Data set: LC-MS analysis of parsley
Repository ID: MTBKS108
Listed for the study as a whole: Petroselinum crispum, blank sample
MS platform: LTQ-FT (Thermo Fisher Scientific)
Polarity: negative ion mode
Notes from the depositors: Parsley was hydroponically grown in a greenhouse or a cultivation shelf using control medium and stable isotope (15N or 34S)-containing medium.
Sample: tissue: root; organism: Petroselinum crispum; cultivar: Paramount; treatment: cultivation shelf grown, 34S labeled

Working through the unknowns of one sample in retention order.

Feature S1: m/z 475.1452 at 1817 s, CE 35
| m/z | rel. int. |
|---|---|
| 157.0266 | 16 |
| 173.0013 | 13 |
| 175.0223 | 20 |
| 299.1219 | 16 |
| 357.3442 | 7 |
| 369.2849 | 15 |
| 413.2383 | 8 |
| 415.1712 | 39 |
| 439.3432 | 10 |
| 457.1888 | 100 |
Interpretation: Ion formula C20H27O13-; adduct and structure open. This scan alone may not settle the call. Much of the strong signal is not assigned to this ion.

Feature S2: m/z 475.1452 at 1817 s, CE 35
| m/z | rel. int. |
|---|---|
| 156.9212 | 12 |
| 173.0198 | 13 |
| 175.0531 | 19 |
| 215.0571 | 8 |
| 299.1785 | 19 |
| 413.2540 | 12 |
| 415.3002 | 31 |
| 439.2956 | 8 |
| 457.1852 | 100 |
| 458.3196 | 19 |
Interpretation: Ion formula C20H27O13-; adduct and structure open. This scan alone may not settle the call. Much of the strong signal is not assigned to this ion.

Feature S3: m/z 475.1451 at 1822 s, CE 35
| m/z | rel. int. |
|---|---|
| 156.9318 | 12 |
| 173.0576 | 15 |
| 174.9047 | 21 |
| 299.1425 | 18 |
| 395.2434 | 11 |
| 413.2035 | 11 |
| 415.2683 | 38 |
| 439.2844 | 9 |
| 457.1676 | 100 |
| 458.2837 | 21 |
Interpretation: Ion formula C20H27O13-; adduct and structure open. This scan alone may not settle the call. Much of the strong signal is not assigned to this ion.

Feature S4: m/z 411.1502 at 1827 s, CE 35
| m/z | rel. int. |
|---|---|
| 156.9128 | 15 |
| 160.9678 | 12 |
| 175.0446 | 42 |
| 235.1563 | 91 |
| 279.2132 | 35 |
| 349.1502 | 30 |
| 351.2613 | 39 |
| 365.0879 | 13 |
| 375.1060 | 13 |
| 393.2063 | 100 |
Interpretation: Ion formula C16H27O12-; adduct and structure open. This scan alone may not settle the call. Much of the strong signal is not assigned to this ion.

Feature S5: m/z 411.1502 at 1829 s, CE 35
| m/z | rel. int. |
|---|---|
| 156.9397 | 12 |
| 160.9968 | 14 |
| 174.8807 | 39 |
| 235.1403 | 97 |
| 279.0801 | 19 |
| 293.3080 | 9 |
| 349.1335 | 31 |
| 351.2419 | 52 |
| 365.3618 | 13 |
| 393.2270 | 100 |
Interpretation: Ion formula C16H27O12-; adduct and structure open. This scan alone may not settle the call. Much of the strong signal is not assigned to this ion.

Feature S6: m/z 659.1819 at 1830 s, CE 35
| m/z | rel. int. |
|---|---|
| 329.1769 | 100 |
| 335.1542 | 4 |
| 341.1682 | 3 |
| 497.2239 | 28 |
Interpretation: Ranked ion formulas (unconfirmed): C22H36N4O17P-, score 0.09.

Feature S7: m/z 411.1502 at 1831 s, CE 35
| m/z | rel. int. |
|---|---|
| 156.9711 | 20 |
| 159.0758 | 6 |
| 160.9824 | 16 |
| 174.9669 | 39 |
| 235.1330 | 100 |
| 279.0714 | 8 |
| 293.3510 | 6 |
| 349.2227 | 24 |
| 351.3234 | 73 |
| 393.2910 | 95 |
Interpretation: Ion formula probably C16H27O12-. Much of the strong signal is not assigned to this ion.

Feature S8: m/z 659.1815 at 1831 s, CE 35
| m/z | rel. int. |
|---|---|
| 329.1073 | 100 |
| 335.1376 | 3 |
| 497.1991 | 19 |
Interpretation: Ion formula probably C28H35O18-. This scan alone may not settle the call.

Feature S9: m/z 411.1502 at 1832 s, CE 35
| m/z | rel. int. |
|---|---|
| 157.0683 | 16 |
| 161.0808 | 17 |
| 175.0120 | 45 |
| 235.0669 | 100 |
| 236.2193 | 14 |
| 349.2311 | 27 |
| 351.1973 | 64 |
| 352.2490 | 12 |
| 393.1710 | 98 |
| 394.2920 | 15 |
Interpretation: Ion formula C16H27O12-; adduct and structure open. This scan alone may not settle the call. Much of the strong signal is not assigned to this ion.

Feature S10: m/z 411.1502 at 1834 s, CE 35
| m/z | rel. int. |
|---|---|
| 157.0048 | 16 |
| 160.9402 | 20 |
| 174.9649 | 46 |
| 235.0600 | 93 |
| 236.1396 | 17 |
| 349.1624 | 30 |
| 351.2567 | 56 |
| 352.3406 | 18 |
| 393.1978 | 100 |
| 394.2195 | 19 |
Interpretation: Ion formula C16H27O12-; adduct and structure open. This scan alone may not settle the call. Much of the strong signal is not assigned to this ion.

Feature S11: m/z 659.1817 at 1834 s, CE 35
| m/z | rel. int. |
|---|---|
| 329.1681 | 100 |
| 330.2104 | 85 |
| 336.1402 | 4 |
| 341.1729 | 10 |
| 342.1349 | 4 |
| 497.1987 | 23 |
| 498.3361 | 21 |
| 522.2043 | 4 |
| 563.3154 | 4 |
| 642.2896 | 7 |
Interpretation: Ion formula probably C28H35O18-. This scan alone may not settle the call. Much of the strong signal is not assigned to this ion.

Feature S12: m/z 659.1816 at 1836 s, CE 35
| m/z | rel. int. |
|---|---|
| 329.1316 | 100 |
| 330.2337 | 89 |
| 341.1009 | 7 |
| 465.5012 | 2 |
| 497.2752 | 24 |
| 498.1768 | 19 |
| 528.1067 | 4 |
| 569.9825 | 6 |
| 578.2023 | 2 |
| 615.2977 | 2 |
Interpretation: Ion formula probably C28H35O18-. This scan alone may not settle the call.

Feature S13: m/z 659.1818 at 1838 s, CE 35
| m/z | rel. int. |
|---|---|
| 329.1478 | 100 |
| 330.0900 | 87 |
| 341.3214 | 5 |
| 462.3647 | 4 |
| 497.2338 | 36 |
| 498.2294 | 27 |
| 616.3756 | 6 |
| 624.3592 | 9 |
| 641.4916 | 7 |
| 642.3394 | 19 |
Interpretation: Ion formula probably C28H35O18-. This scan alone may not settle the call.

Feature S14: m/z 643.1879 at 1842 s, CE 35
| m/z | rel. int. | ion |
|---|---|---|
| 313.1530 | 13 |  |
| 329.0869 | 100 | C14H17O9- |
| 357.0489 | 2 |  |
| 599.3270 | 3 |  |
| 625.2590 | 11 |  |
Interpretation: Ion formula probably C28H35O17-.
Structure candidates for C27H34O15 [M+HCOO]-, most likely first: COc1c(O)ccc(OC2OC(C)C(O)C(O)C2O)c1C(=O)OCc1ccccc1OC1OC(CO)C(O)C(O)C1O: 0.13; COc1ccc(OC2OC(C)C(O)C(O)C2O)c(C(=O)OCc2ccccc2OC2OC(CO)C(O)C(O)C2O)c1O: 0.04; something else: 0.83

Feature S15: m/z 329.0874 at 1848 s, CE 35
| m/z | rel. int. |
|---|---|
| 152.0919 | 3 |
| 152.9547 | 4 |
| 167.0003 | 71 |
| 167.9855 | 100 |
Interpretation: Ion formula probably C14H17O9-. This scan alone may not settle the call. Much of the strong signal is not assigned to this ion.

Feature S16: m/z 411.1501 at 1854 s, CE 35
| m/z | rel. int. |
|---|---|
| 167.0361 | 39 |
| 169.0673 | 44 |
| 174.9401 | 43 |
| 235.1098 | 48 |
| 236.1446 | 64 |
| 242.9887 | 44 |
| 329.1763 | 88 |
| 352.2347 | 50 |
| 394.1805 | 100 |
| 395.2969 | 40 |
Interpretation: Ion formula C16H27O12-; adduct and structure open. This scan alone may not settle the call. Much of the strong signal is not assigned to this ion.

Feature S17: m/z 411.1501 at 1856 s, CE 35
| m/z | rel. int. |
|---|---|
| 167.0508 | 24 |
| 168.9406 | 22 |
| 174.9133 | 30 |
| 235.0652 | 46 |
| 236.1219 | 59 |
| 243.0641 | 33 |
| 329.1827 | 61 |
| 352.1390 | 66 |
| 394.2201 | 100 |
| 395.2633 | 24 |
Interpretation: Ion formula C16H27O12-; adduct and structure open. This scan alone may not settle the call. Much of the strong signal is not assigned to this ion.

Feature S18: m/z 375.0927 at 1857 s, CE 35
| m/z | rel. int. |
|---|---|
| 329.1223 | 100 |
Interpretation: Ion formula probably C15H19O11-. This ion alone may not settle the call. Much of the strong signal is not assigned to this ion.

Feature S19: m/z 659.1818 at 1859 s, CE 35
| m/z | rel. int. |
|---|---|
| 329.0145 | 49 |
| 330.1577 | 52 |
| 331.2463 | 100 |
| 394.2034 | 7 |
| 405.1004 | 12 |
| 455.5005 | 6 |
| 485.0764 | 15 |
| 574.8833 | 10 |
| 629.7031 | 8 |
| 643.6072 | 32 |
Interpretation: Ion formula probably C28H35O18-. This scan alone may not settle the call.

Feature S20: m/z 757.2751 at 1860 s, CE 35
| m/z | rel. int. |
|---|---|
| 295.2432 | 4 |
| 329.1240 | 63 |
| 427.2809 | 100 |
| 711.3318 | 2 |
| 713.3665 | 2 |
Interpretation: Ranked ion formulas (unconfirmed): C36H45N4O12S-, score 0.19.

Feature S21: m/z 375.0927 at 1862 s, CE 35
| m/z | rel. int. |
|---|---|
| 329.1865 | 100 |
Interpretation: Ion formula probably C15H19O11-. This ion alone may not settle the call. Much of the strong signal is not assigned to this ion.

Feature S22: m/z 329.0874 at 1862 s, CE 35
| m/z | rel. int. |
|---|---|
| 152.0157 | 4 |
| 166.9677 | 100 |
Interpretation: Ion formula probably C14H17O9-. This scan alone may not settle the call. Much of the strong signal is not assigned to this ion.

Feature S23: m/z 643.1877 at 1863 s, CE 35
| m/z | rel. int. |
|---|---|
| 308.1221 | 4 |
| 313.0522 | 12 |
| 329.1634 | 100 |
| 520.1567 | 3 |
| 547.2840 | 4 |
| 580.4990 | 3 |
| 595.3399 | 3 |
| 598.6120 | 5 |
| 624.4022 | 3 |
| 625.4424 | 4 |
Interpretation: Ion formula probably C28H35O17-. This scan alone may not settle the call.

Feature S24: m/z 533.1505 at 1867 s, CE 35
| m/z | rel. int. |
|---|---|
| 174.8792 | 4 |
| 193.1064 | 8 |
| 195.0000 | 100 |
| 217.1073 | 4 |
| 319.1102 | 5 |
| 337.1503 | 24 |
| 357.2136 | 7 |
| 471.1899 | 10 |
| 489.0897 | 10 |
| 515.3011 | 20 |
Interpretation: Ion formula C22H29O15-; adduct and structure open. This scan alone may not settle the call.

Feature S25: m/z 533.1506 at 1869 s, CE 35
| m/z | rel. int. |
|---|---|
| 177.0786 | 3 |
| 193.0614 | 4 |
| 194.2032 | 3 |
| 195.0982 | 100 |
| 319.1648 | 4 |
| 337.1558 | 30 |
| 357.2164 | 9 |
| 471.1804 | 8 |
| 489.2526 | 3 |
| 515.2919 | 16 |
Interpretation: Ion formula C22H29O15-; adduct and structure open. This scan alone may not settle the call. Much of the strong signal is not assigned to this ion.

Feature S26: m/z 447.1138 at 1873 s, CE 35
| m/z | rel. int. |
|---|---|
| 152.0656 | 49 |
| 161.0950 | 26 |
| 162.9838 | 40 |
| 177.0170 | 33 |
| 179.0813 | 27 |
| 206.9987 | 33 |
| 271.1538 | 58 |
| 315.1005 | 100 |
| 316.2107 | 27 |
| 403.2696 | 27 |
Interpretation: Ion formula C18H23O13-; adduct and structure open. This scan alone may not settle the call. Much of the strong signal is not assigned to this ion.

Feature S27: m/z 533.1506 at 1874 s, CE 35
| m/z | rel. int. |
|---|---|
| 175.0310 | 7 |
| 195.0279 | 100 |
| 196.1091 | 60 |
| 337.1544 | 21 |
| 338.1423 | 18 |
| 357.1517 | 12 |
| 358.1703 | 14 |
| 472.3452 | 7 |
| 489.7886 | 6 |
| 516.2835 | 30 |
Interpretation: Ion formula C22H29O15-; adduct and structure open. This scan alone may not settle the call. Much of the strong signal is not assigned to this ion.

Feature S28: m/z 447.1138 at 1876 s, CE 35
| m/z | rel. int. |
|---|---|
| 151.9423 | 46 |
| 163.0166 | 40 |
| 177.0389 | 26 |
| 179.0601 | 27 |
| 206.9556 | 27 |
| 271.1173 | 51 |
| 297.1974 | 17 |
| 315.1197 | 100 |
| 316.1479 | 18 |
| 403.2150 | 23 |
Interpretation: Ion formula C18H23O13-; adduct and structure open. This scan alone may not settle the call. Much of the strong signal is not assigned to this ion.

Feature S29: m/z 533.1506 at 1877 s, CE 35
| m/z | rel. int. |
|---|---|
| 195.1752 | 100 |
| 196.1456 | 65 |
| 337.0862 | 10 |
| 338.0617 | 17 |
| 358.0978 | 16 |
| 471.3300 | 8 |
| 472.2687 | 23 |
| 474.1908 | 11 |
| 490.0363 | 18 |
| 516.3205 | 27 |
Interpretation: Ion formula C22H29O15-; adduct and structure open. This scan alone may not settle the call.

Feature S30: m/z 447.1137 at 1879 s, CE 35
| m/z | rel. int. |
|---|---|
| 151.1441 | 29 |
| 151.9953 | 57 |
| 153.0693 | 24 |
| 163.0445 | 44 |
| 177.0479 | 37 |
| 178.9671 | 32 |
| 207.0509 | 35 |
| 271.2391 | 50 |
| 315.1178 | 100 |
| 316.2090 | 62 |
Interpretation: Ion formula C18H23O13-; adduct and structure open. This scan alone may not settle the call. Much of the strong signal is not assigned to this ion.

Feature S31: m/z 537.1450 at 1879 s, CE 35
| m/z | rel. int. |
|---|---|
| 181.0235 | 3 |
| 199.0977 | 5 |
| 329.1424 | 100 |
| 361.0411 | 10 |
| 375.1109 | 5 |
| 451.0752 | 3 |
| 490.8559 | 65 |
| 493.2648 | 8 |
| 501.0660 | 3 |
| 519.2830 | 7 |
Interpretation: Ion formula probably C21H29O16-. This scan alone may not settle the call.

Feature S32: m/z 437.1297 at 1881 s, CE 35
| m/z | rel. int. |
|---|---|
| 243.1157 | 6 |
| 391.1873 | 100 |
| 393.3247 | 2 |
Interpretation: Ion formula probably C17H25O13-. This scan alone may not settle the call. Much of the strong signal is not assigned to this ion.

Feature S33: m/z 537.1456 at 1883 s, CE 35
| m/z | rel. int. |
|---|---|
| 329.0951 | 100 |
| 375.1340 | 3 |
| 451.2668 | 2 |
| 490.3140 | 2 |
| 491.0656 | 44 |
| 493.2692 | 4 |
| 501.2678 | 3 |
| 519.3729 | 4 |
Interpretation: Ion formula probably C21H29O16-. This scan alone may not settle the call.

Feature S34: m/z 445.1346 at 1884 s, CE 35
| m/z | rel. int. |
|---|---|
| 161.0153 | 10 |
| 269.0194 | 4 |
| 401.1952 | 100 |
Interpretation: Ion formula probably C19H25O12-. This scan alone may not settle the call. Much of the strong signal is not assigned to this ion.
